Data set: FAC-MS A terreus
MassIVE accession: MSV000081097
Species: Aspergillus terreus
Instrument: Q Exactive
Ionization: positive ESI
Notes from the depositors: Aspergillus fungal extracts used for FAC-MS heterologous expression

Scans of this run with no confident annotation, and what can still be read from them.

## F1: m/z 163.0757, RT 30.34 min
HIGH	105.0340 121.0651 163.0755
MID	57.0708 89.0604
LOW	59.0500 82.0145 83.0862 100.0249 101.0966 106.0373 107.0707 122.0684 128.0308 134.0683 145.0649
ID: Fragments with one fitting formula: 121.0651 C8H9O+.

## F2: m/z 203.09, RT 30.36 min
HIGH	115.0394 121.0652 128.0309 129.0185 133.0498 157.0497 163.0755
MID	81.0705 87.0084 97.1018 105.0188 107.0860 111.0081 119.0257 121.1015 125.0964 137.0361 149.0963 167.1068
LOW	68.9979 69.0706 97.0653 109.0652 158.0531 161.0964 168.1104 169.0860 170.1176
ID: Fragments with one fitting formula: 157.0497 C7H9O4+, 149.0963 C10H13O+, 133.0498 C5H9O4+, 129.0185 C5H5O4+, 125.0964 C8H13O+, 115.0394 C5H7O3+, 105.0188 C3H5O4+, 97.1018 C7H13+.

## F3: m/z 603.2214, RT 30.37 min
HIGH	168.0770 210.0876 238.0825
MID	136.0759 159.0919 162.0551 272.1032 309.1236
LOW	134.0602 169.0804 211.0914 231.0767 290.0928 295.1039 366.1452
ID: Fragments with one fitting formula: 168.0770 C7H10N3O2+, 159.0919 C10H11N2+, 136.0759 C8H10NO+.

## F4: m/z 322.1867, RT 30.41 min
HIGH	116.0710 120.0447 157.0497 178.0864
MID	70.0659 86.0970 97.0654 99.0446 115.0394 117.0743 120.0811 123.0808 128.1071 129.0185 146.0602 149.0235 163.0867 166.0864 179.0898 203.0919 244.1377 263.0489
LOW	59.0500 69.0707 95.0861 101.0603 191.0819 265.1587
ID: Fragments with one fitting formula: 128.1071 C7H14NO+, 120.0811 C8H10N+, 116.0710 C5H10NO2+, 115.0394 C5H7O3+, 99.0446 C5H7O2+, 97.0654 C6H9O+, 86.0970 C5H12N+.

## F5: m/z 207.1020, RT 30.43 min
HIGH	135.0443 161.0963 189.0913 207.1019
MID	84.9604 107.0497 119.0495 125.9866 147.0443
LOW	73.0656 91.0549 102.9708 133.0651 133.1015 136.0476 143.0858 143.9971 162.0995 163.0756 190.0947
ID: Fragments with one fitting formula: 107.0497 C7H7O+.

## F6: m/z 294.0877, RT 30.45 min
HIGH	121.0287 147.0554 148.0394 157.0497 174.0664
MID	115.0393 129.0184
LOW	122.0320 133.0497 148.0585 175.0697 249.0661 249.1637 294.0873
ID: Fragments with one fitting formula: 148.0394 C8H6NO2+, 115.0393 C5H7O3+.

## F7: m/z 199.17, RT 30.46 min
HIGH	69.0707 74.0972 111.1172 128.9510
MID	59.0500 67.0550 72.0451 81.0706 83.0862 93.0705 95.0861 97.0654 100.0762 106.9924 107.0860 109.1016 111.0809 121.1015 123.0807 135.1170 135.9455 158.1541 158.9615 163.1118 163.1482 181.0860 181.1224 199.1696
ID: Fragments with one fitting formula: 158.1541 C9H20NO+, 111.1172 C8H15+, 111.0809 C7H11O+, 109.1016 C8H13+, 97.0654 C6H9O+, 95.0861 C7H11+.

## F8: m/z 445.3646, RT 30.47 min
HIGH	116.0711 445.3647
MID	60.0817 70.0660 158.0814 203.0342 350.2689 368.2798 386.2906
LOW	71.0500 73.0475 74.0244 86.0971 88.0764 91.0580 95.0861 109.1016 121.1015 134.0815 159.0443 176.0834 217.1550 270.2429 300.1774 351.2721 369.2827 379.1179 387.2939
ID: Fragments with one fitting formula: 158.0814 C7H12NO3+, 134.0815 C5H12NO3+, 116.0711 C5H10NO2+, 109.1016 C8H13+, 95.0861 C7H11+, 88.0764 C4H10NO+.
